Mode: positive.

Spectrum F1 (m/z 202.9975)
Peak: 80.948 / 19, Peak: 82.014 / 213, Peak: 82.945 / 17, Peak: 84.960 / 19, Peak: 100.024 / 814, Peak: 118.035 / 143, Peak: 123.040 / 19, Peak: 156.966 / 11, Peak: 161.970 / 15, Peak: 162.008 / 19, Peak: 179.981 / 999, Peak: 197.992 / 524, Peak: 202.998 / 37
Likely magnesium adduct ion: MgC4H7N2O4S+.

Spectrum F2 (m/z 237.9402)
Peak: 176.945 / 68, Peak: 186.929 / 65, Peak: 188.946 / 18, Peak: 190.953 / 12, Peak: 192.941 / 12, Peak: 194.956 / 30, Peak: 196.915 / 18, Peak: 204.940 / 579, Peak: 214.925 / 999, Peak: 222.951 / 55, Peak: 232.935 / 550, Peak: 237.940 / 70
Reads as inorganic or metal-containing ion.

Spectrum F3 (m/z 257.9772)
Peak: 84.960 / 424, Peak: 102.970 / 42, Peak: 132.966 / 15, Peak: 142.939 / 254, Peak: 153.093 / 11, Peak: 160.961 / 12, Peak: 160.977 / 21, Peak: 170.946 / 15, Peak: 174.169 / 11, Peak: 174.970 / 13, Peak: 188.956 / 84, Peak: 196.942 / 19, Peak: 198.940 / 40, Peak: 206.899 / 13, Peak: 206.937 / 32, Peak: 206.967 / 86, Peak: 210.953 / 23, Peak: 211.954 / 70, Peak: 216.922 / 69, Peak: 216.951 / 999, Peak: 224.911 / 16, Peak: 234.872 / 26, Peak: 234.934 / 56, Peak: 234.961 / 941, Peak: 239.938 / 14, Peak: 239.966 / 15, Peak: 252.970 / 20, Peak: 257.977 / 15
Reads as inorganic or metal-containing ion.

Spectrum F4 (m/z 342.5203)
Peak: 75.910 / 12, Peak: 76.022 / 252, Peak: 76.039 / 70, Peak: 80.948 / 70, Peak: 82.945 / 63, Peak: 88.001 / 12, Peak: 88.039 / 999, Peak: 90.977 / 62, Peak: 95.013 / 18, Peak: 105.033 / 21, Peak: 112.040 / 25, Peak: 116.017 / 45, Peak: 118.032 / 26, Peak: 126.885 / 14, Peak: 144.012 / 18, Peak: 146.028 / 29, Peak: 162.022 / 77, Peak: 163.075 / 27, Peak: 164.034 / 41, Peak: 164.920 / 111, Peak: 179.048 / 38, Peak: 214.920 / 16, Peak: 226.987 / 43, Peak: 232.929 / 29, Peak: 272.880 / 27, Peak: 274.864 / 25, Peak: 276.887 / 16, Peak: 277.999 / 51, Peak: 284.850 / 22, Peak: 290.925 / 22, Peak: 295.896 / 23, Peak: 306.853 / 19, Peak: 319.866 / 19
By mass alone: 88.039 C3H6NO2+, 76.039 C2H6NO2+.

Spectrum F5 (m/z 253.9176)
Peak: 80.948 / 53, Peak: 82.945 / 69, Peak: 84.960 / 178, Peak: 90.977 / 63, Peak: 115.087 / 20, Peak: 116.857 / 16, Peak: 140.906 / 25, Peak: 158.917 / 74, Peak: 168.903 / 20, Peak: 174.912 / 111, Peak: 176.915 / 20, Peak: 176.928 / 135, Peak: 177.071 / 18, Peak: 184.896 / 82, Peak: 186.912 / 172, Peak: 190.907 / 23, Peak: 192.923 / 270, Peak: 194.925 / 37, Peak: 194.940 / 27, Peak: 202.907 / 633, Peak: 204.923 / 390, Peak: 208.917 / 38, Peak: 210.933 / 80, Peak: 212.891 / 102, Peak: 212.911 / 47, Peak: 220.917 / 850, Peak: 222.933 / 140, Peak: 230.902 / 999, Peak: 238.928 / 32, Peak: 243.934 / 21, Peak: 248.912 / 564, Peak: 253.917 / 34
Reads as inorganic or metal-containing ion.

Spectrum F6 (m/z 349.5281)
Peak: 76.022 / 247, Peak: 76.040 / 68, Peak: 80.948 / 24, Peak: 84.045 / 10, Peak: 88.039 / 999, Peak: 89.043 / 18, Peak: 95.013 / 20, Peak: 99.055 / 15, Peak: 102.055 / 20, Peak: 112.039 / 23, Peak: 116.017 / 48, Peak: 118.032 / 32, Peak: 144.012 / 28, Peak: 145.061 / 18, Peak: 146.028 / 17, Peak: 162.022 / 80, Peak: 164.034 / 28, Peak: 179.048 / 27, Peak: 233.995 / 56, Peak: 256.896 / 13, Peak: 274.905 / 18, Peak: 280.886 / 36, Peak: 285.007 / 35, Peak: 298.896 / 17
By mass alone: 88.039 C3H6NO2+, 76.040 C2H6NO2+.

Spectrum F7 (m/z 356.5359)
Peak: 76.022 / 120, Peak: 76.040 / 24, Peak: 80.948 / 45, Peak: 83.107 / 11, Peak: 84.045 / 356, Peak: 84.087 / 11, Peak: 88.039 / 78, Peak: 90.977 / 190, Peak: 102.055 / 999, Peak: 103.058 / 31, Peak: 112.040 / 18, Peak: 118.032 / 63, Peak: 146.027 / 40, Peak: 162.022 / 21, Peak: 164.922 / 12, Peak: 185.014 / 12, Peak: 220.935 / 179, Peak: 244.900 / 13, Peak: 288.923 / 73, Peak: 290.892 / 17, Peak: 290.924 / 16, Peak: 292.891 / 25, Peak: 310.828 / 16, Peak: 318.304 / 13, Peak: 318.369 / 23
By mass alone: 102.055 C4H8NO2+, 88.039 C3H6NO2+, 84.045 C4H6NO+.

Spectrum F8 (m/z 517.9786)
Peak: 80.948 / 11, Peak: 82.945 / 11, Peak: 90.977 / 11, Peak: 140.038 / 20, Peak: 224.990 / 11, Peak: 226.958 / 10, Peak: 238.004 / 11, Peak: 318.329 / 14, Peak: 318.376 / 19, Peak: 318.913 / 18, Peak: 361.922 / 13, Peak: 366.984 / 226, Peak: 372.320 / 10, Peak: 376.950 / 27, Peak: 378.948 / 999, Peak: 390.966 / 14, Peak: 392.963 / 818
Reads as inorganic or metal-containing ion.

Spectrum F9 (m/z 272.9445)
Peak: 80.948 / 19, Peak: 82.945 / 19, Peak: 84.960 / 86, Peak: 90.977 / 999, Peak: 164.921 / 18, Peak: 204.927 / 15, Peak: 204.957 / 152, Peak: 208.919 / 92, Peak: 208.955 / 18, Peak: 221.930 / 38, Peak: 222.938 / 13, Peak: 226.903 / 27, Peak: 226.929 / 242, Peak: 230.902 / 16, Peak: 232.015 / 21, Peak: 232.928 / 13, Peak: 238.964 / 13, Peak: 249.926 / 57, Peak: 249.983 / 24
Reads as inorganic or metal-containing ion.

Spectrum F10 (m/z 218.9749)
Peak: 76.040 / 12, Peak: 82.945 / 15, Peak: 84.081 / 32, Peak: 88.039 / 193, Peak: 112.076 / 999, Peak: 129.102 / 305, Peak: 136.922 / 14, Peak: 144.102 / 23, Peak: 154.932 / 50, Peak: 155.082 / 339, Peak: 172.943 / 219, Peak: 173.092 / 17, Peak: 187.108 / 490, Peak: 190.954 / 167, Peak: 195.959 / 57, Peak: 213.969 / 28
Reads as inorganic or metal-containing ion. This scan alone may not settle the call.

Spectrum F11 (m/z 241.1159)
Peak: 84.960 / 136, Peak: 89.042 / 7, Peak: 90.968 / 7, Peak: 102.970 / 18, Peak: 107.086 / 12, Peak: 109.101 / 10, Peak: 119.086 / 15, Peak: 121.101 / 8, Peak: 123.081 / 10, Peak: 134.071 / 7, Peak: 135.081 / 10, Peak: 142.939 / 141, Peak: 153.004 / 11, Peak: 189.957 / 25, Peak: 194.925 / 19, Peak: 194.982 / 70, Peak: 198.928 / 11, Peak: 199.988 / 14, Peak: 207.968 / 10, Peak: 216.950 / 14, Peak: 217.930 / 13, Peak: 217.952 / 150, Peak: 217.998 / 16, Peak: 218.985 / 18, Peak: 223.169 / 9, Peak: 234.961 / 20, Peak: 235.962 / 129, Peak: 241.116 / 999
Ion formula C9H18N2NaO4+; adduct and structure open. Another ion of the same compound would help confirm this.

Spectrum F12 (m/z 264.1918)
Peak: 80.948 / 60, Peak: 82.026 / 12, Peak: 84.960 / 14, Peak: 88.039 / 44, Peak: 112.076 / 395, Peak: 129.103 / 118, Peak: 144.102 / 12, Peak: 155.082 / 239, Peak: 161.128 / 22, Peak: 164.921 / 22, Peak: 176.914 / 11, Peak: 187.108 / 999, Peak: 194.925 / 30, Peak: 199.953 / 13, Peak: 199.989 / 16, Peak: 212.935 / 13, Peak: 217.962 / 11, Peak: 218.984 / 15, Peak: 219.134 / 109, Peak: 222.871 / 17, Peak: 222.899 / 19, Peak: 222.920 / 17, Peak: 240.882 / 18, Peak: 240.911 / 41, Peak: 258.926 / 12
Tentative composition C11H26N3O4+.
Assigned peaks: 219.134 C9H19N2O4+ (C2H7N lost); 187.108 C8H15N2O3+ (C3H11NO lost); 129.103 C6H13N2O+; 112.076 C6H10NO+; 88.039 C3H6NO2+

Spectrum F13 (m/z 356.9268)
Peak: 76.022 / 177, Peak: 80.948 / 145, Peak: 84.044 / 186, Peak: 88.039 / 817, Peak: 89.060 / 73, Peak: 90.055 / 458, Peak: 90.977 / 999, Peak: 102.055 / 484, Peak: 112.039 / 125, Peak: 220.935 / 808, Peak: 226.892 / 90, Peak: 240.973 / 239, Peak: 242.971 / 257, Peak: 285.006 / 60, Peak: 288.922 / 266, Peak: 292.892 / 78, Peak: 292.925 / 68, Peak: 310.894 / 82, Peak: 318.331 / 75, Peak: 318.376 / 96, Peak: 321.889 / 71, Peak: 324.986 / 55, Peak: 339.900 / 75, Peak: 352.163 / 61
By mass alone: 112.039 C5H6NO2+, 102.055 C4H8NO2+, 90.055 C3H8NO2+, 89.060 C4H9O2+, 88.039 C3H6NO2+, 84.044 C4H6NO+.

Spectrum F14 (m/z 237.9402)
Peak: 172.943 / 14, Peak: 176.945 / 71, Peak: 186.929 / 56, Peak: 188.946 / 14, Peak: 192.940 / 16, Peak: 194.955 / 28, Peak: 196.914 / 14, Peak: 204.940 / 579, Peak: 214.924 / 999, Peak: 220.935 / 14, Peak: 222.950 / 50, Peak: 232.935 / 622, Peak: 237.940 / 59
Reads as inorganic or metal-containing ion.

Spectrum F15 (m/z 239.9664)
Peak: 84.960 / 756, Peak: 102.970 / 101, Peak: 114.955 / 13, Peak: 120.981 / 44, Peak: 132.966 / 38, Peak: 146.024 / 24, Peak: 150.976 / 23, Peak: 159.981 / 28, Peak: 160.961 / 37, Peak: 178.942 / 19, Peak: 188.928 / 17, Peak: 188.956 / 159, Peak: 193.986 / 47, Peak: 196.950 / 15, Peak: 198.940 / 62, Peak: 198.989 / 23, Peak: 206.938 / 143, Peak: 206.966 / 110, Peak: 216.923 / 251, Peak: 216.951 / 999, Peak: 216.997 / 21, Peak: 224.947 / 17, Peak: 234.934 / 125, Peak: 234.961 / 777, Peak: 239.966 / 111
Reads as inorganic or metal-containing ion.

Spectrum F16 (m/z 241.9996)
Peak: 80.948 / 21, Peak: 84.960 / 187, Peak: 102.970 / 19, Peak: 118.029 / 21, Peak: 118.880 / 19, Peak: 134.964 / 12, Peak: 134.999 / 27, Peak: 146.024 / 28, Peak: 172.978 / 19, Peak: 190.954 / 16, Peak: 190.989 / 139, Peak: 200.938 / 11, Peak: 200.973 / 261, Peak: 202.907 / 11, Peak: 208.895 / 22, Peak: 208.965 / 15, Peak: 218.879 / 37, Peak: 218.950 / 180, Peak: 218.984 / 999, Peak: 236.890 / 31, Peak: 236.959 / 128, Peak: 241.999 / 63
Reads as inorganic or metal-containing ion.

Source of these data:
MS platform: Q Exactive
Preparation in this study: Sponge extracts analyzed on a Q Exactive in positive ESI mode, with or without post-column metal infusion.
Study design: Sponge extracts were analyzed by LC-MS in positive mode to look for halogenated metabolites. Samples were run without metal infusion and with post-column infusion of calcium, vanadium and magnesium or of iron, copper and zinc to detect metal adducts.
Material: sponge extract
Method: positive mode, V/Ca/Mg infusion
Data set: 06102022 QE pos-mode
